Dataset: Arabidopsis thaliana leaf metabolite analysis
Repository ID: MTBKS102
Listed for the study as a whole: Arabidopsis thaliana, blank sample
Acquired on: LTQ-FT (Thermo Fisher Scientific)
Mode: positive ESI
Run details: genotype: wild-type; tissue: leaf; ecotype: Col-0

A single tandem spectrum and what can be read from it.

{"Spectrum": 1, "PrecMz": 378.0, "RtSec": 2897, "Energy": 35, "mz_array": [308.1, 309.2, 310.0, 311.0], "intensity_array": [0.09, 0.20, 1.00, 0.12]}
Reads as inorganic or metal-containing ion. A better scan would help confirm this.
